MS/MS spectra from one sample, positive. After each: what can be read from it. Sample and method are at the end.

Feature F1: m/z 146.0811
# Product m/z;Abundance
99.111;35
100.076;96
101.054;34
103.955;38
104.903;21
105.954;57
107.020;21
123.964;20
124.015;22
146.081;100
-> Ion C6H12NO3+, likely [M+H]+ of C6H11NO3; structure open. Much of the strong signal is not assigned to this ion. Elutes at 14.6 min.

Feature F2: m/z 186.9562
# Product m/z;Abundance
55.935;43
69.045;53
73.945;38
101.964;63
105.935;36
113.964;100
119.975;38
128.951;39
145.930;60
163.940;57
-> Likely inorganic or metal-containing ion. Elutes at 14.6 min.

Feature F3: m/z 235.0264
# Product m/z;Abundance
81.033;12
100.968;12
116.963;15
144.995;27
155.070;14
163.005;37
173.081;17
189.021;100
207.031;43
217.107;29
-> Likely iron adduct ion: FeC7H15O5+. Elutes at 14.6 min.

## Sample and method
Listed for the study as a whole: Aspergillaceae sp., Meruliaceae sp.
Mass spectrometer: Q Exactive Plus
Run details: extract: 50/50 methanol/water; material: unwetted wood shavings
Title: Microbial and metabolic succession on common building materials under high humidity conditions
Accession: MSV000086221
